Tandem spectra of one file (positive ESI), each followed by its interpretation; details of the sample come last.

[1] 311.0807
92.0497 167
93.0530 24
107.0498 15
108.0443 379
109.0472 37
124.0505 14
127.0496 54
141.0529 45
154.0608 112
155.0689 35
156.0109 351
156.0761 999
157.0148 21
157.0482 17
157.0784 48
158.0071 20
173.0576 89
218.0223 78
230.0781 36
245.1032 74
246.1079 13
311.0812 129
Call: [M+H]+ of C12H14N4O4S, probably Sulfadimethoxine, COc1cc(NS(=O)(=O)c2ccc(N)cc2)nc(OC)n1. Likely class: Benzene and substituted derivatives. (p = 0.79). Retention 3.8 min.
Fragment ions: 311.0812 precursor; 245.1032 C12H13N4O2+ (loss of H2O2S); 218.0223 C6H8N3O4S+ (piece *S(=O)(=O)Nc1cc(OC)nc(OC)n1); 156.0761 C6H10N3O2+ (piece *Nc1cc(OC)nc(OC)n1); 156.0109 C6H6NO2S+ (piece *S(=O)(=O)c1ccc(N)cc1); 154.0608 C6H8N3O2+ (piece *Nc1cc(OC)nc(OC)n1); 127.0496 C5H7N2O2+; 108.0443 C6H6NO+; 92.0497 C6H6N+ (piece *c1ccc(N)cc1)
Ranked candidates for C12H14N4O4S [M+H]+: Sulfadimethoxine, COc1cc(NS(=O)(=O)c2ccc(N)cc2)nc(OC)n1: 0.79; sulphamoprine, COc1cc(OC)nc(NS(=O)(=O)c2ccc(N)cc2)n1: 0.09; Sulfadoxine, COc1ncnc(NS(=O)(=O)c2ccc(N)cc2)c1OC: 0.05; something else: 0.07

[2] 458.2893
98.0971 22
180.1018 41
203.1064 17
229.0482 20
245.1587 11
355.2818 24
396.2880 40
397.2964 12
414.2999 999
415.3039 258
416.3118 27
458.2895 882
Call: Best ion formula, uncertain: C27H40NO5+. (p = 0.53). Retention 3.8 min.
Fragment ions: 458.2895 precursor; 414.2999 C26H40NO3+ (loss of CO2); 180.1018 C10H14NO2+

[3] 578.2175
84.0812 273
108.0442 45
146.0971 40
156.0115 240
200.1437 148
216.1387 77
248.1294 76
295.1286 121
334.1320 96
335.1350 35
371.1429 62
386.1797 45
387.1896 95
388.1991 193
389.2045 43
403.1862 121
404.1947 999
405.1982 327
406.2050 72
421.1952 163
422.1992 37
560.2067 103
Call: Precursor loses H2O to 560.2067. Small ions: 84.0812 C5H10N+. Commonly read as 84.0812 (lysine or pipecolate immonium), though other structures fit. Formula: undetermined. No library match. Retention 4.0 min.

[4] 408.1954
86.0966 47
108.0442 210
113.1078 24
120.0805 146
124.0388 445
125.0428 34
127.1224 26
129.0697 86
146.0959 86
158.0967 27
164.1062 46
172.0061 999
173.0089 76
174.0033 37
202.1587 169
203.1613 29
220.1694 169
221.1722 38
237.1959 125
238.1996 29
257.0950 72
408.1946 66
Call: Tentatively CC(C)CN(CC(O)C(N)Cc1ccccc1)S(=O)(=O)c1ccc(N)c(O)c1 or a related isomer (C20H29N3O4S, [M+H]+). Likely class: Benzene and substituted derivatives. (p = 0.51). Retention 4.0 min.
Fragment ions: 408.1946 precursor; 257.0950 C11H17N2O3S+; 237.1959 C14H25N2O+; 220.1694 C14H22NO+; 202.1587 C14H20N+; 172.0061 C6H6NO3S+; 164.1062 C10H14NO+; 146.0959 C10H12N+; 129.0697 C10H9+; 124.0388 C6H6NO2+; 120.0805 C8H10N+; 108.0442 C6H6NO+; 86.0966 C5H12N+
Ranked candidates for C20H29N3O4S [M+H]+: CC(C)CN(CC(O)C(N)Cc1ccccc1)S(=O)(=O)c1ccc(N)c(O)c1: 0.36; CC(C)CN(CC(O)C(N)Cc1ccccc1)S(=O)(=O)c1ccc(O)c(N)c1: 0.11; CC(C)CN(CC(O)C(N)Cc1ccccc1)S(=O)(=O)c1ccc(NO)cc1: 0.04; something else: 0.49

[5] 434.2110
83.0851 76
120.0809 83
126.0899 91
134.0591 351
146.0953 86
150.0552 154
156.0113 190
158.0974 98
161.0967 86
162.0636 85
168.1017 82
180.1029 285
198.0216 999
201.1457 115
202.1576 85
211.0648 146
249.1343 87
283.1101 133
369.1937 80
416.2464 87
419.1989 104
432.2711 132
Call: [M+H]+ of C22H31N3O4S, probably CC(=O)Nc1ccc(S(=O)(=O)N(CC(C)C)CC(O)C(N)Cc2ccccc2)cc1. Likely class: Benzene and substituted derivatives. This scan alone may not settle the call. (p = 0.71). Retention 4.0 min.
Fragment ions: 283.1101 C13H19N2O3S+ (piece *CN(CC(C)C)S(=O)(=O)c1ccc(NC(C)=O)cc1); 211.0648 C10H13NO2S+•; 202.1576 C14H20N+; 198.0216 C8H8NO3S+ (piece *S(=O)(=O)c1ccc(NC(C)=O)cc1); 168.1017 C9H14NO2+; 156.0113 C6H6NO2S+; 150.0552 C8H8NO2+; 146.0953 C10H12N+; 134.0591 C8H8NO+ (piece *c1ccc(NC(C)=O)cc1); 126.0899 C7H12NO+; 120.0809 C8H10N+ (piece *C(N)Cc1ccccc1); 83.0851 C6H11+
Ranked candidates for C22H31N3O4S [M+H]+: CC(=O)Nc1ccc(S(=O)(=O)N(CC(C)C)CC(O)C(N)Cc2ccccc2)cc1: 0.71; something else: 0.29

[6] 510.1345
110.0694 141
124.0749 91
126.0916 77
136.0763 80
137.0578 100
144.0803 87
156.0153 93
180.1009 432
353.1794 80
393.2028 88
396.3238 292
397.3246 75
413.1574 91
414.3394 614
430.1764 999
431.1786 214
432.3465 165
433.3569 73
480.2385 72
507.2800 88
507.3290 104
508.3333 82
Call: Precursor loses SO3 to 430.1764. Small ions: 144.0803 C10H10N+, 126.0916 C7H12NO+. Formula: undetermined. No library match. Retention 4.0 min.

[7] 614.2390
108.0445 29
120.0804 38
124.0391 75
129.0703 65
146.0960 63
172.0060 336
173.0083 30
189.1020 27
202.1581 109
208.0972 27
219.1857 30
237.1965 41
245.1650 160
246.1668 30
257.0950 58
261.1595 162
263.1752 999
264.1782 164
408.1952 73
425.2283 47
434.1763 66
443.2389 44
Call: Small ions: 146.0960 C10H12N+, 124.0391 C6H6NO2+. Formula: undetermined. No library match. Retention 4.1 min.

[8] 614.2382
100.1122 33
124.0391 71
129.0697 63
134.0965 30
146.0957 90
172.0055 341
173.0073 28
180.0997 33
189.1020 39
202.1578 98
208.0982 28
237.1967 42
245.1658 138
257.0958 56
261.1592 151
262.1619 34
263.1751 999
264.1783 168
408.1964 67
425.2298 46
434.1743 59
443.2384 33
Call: Small ions: 146.0957 C10H12N+, 129.0697 C10H9+, 124.0391 C6H6NO2+. Formula: undetermined. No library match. Retention 4.1 min.

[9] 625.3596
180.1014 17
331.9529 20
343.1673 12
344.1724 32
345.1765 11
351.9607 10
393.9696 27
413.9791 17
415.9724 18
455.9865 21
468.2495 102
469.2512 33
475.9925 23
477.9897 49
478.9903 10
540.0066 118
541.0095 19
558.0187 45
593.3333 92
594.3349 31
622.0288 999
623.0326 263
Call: Ion formula C34H49N4O7+; adduct and structure open. This scan alone may not settle the call. Some main peaks are unassigned, so the spectrum may be mixed. Retention 4.1 min.

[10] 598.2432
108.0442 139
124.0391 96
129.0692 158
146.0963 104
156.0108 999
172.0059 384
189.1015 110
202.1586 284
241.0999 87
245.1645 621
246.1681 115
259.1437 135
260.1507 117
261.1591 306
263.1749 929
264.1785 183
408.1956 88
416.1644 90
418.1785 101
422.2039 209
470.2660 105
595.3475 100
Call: Precursor loses C6H12O6 to 418.1785. Small ions: 146.0963 C10H12N+, 129.0692 C10H9+, 124.0391 C6H6NO2+, 108.0442 C6H6NO+. Formula: undetermined. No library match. Retention 4.2 min.

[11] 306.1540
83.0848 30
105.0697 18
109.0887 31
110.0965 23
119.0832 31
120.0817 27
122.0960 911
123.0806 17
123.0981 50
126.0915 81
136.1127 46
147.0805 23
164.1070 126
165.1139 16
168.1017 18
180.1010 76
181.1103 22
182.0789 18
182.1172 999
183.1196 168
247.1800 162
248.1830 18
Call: Ranked ion formulas (unconfirmed): C13H24NO7+, score 0.60. If C13H24NO7+: fragment formulas: 182.1172 C10H16NO2+, 180.1010 C10H14NO2+, 164.1070 C10H14NO+. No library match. Retention 4.3 min.

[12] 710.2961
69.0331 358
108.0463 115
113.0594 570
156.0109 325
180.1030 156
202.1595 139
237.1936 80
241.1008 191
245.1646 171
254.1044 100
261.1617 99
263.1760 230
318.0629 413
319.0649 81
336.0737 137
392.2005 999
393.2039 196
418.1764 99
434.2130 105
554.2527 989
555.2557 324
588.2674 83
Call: Small ions: 113.0594 C6H9O2+. Formula: undetermined. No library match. Retention 4.4 min.

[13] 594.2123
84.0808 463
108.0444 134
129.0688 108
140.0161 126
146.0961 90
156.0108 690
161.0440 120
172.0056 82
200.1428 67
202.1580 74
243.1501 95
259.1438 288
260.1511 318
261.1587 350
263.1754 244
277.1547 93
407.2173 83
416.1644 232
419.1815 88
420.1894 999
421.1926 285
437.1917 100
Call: Small ions: 146.0961 C10H12N+, 129.0688 C10H9+, 108.0444 C6H6NO+, 84.0808 C5H10N+. Commonly read as 84.0808 (lysine or pipecolate immonium), though other structures fit. Ranked ion formulas (unconfirmed): C27H36N3O10S+, score 0.08. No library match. Retention 4.4 min.

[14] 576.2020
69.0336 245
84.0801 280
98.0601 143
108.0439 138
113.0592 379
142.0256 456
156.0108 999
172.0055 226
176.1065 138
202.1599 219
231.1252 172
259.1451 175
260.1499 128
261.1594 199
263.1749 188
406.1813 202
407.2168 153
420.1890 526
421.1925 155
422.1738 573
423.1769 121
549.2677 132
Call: Small ions: 98.0601 C5H8NO+, 84.0801 C5H10N+, 69.0336 C4H5O+. Commonly read as 84.0801 (lysine or pipecolate immonium), though other structures fit. Formula: undetermined. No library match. Retention 4.4 min.

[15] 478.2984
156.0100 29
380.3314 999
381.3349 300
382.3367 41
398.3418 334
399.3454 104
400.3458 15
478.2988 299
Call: Best ion formula, uncertain: C27H44NO4S+. Likely class: Steroids and steroid derivatives. (p = 0.63). Retention 4.4 min.
Fragment ions: 398.3418 C27H44NO+ (loss of SO3); 380.3314 C27H42N+ (loss of H2O4S)

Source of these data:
Organism or sample type: Homo sapiens
MS platform: maXis
Preparation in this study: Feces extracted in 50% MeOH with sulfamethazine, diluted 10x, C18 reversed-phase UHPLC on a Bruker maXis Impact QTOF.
Treatment: no buffer
Clinical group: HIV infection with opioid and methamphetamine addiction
Extract: 50% methanol
Method: C18 RP-UHPLC, Bruker maXis Impact
Material: feces
Dataset: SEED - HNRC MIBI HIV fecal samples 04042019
